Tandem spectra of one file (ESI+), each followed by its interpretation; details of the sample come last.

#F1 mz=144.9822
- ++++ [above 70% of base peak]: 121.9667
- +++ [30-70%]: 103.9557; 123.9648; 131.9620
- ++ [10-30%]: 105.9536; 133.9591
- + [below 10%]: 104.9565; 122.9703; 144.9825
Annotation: Reads as inorganic or metal-containing ion. RT = 664 s

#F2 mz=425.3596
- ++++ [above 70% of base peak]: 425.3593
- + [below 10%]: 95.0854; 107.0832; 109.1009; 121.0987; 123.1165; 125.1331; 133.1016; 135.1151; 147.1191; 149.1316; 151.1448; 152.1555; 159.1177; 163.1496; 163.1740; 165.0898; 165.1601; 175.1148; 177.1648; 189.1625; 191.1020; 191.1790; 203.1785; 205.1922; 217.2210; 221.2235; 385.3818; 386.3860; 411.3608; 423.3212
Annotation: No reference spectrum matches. Formula: undetermined. Small ions: 159.1177 C12H15+, 149.1316 C11H17+, 133.1016 C10H13+, 125.1331 C9H17+, 123.1165 C9H15+, 109.1009 C8H13+, 95.0854 C7H11+. RT = 688 s

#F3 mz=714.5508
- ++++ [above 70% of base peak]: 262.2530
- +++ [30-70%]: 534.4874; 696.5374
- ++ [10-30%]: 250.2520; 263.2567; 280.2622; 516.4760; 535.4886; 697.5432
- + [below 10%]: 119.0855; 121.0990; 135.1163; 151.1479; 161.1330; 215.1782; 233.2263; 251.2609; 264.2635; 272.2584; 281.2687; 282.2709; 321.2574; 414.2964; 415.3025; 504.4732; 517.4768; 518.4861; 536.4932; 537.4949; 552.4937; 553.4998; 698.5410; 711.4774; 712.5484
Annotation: Tentatively the lipid HexCer 34:2;O3 (C40H75NO9, [M+H]+). RT = 685 s.
Fragment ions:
  161.1330: C12H17+
  250.2520: C17H32N+
  262.2530: C18H32N+
  272.2584: C16H34NO2+
  280.2622: C18H34NO+
  516.4760: C34H62NO2+
  517.4768: C38H61+
  534.4874: C34H64NO3+
  696.5374: C40H74NO8+ (loss of H2O)

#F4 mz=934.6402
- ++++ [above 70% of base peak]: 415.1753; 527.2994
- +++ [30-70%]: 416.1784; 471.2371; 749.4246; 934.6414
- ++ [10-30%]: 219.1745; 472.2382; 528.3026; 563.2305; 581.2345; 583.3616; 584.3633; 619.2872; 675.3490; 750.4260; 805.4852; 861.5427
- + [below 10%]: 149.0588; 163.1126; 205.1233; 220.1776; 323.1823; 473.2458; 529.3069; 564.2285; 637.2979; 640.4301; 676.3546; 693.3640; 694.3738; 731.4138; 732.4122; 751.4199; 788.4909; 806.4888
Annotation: Tentatively CC(C)(C)c1cc(CCC(=O)OCC(CO)(COC(=O)CCc2cc(C(C)(C)C)c(O)c(C(C)(C)C)c2)COC(=O)CCc2cc(C(C)(C)C)c(O)c(C(C)(C)C)c2)cc(C(C)(C)C)c1O or a related isomer (C56H84O10, [M+NH4]+). Another ion of the same compound would help confirm this. RT = 701 s.
Fragment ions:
  149.0588: C9H9O2+
  163.1126: C11H15O+
  205.1233: C13H17O2+
  219.1745: C15H23O+
  415.1753: C23H27O7+
  471.2371: C27H35O7+
  473.2458: C34H33O2+
  527.2994: C31H43O7+
  583.3616: C35H51O7+
  637.2979: C36H45O10+
  693.3640: C40H53O10+
  749.4246: C44H61O10+
  805.4852: C48H69O10+
  934.6414: C56H88NO10+ precursor

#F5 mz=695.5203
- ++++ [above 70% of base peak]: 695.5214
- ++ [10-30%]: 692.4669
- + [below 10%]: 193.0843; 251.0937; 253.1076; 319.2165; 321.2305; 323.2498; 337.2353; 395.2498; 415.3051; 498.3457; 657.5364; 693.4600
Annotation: Tentative composition C42H72NaO6+. This scan alone may not settle the call. RT = 702 s

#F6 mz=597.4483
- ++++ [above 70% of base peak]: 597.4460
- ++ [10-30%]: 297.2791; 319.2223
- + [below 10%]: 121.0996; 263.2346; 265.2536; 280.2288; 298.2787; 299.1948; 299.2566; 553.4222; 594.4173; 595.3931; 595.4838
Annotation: Tentative composition C36H62NaO5+. Another ion of the same compound would help confirm this. RT = 673 s.
Fragment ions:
  263.2346: C16H32NaO+
  265.2536: C18H33O+
  297.2791: C19H37O2+
  299.2566: C18H35O3+
  597.4460: C36H62NaO5+ precursor

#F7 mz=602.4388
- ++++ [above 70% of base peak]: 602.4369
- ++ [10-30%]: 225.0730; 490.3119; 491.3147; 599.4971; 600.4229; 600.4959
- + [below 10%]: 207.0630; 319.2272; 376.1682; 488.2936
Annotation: Tentative composition C34H61NNaO6+. This scan alone may not settle the call. RT = 709 s

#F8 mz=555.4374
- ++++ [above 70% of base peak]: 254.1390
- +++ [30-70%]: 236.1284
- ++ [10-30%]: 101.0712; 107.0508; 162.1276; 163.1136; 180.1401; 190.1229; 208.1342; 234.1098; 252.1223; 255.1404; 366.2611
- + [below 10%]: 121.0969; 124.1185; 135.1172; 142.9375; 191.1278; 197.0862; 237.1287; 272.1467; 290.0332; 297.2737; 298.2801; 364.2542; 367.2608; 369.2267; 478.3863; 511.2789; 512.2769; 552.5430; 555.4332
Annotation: Tentative composition C31H59N2O6+. RT = 663 s.
Fragment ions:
  101.0712: C4H9N2O+
  121.0969: C4H13N2O2+
  135.1172: C10H15+
  162.1276: C11H16N+
  190.1229: C12H16NO+
  208.1342: C12H18NO2+
  236.1284: C13H18NO3+
  252.1223: C13H18NO4+
  254.1390: C13H20NO4+
  367.2608: C20H35N2O4+
  369.2267: C20H33O6+
  478.3863: C29H52NO4+ (loss of C2H7NO2)
  555.4332: C31H59N2O6+ precursor

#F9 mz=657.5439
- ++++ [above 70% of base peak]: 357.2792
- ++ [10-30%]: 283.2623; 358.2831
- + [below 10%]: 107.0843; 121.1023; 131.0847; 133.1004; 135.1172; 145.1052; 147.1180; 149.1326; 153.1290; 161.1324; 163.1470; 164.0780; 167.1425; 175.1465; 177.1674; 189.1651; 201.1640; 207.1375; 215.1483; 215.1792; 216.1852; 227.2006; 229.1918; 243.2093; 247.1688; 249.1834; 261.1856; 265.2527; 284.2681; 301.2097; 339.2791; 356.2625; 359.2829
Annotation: C42H73O5+; most likely C42H72O5 as [M+H]+. No structure assigned. Likely class: Steroids and steroid derivatives. RT = 709 s.
Structure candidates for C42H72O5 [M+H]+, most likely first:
  30% CCCCCCCCC=CCCCCCCCC(=O)OC1CCC2(C)C(CCC3C2CC(O)C2(C)C(C(C)CCC(=O)O)CCC32)C1
  7% CCCCCCCCC=CCCCCCCCC(=O)OC1CCC2(C)C(C1)CC(O)C1C2CCC2(C)C(C(C)CCC(=O)O)CCC12 (in silico)
  63% none of these
Fragment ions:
  135.1172: C10H15+
  149.1326: C11H17+
  161.1324: C12H17+
  207.1375: C13H19O2+
  215.1792: C16H23+
  261.1856: C17H25O2+
  265.2527: C18H33O+
  283.2623: C18H35O2+
  357.2792: C24H37O2+

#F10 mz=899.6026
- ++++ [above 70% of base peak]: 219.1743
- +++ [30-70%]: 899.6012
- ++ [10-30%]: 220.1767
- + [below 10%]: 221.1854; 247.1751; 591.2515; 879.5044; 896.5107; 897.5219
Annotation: Tentative composition C56H83O9+. Another ion of the same compound would help confirm this. RT = 701 s.
Fragment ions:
  219.1743: C15H23O+
  899.6012: C56H83O9+ precursor

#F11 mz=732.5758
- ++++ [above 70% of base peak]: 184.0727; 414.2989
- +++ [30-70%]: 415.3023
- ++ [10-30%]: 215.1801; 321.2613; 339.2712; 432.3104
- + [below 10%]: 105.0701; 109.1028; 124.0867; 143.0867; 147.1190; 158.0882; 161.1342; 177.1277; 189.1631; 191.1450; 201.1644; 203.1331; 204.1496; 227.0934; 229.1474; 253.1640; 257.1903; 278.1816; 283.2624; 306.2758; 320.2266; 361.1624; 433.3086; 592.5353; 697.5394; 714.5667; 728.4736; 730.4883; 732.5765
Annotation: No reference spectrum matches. Formula: undetermined. Small ions: 124.0867 C6H10N3+, 105.0701 C8H9+. RT = 677 s

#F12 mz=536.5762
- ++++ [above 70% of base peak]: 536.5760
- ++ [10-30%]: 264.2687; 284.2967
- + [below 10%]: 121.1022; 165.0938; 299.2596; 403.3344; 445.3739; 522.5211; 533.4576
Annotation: Tentative composition C36H74NO+. RT = 705 s

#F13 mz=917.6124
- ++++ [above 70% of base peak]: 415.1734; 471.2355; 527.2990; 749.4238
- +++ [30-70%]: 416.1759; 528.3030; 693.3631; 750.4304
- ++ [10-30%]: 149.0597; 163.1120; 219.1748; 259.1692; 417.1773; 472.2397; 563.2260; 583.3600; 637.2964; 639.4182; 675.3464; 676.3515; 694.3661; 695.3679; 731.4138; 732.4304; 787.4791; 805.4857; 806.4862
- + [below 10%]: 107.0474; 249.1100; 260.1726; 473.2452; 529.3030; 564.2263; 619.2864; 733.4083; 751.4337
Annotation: Tentatively CC(C)(C)c1cc(CCC(=O)OCC(CO)(COC(=O)CCc2cc(C(C)(C)C)c(O)c(C(C)(C)C)c2)COC(=O)CCc2cc(C(C)(C)C)c(O)c(C(C)(C)C)c2)cc(C(C)(C)C)c1O (C56H84O10, [M+H]+). RT = 701 s.
Structure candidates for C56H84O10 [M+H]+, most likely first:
  65% CC(C)(C)c1cc(CCC(=O)OCC(CO)(COC(=O)CCc2cc(C(C)(C)C)c(O)c(C(C)(C)C)c2)COC(=O)CCc2cc(C(C)(C)C)c(O)c(C(C)(C)C)c2)cc(C(C)(C)C)c1O
  35% none of these
Fragment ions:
  149.0597: C9H9O2+
  163.1120: C11H15O+
  219.1748: C15H23O+
  259.1692: C17H23O2+
  415.1734: C23H27O7+
  471.2355: C27H35O7+
  527.2990: C31H43O7+
  563.2260: C32H35O9+
  583.3600: C35H51O7+
  693.3631: C40H53O10+
  731.4138: C44H59O9+
  749.4238: C44H61O10+
  750.4304: C44H62O10+•
  787.4791: C48H67O9+
  805.4857: C48H69O10+

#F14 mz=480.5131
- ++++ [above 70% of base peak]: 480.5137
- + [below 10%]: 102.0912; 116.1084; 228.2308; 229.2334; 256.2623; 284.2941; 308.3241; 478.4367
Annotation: C32H66NO+; most likely C32H65NO as [M+H]+. No structure assigned. RT = 691 s.
Structure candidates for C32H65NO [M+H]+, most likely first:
  30% N-hexadecylhexadecanamide, CCCCCCCCCCCCCCCCNC(=O)CCCCCCCCCCCCCCC
  20% N-tetradecyloctadecanamide, CCCCCCCCCCCCCCCCCC(=O)NCCCCCCCCCCCCCC
  13% N-octadecyltetradecanamide, CCCCCCCCCCCCCCCCCCNC(=O)CCCCCCCCCCCCC
  37% none of these
Fragment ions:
  102.0912: C5H12NO+
  256.2623: C16H34NO+
  284.2941: C18H38NO+
  480.5137: C32H66NO+ precursor

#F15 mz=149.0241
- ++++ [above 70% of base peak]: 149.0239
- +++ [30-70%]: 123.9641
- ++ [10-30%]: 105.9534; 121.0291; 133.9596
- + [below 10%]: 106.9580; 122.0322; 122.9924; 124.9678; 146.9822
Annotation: Reads as inorganic or metal-containing ion. RT = 669 s

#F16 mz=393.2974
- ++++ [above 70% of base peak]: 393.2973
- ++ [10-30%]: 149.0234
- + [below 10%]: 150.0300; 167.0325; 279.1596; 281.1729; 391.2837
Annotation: C22H42NaO4+; most likely C22H42O4 as [M+Na]+. No structure assigned. RT = 666 s

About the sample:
Organism: Homo sapiens
Acquired on: maXis
Study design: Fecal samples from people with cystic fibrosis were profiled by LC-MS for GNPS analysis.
Material: feces
Clinical group: cystic fibrosis
Project: CF Fecal study
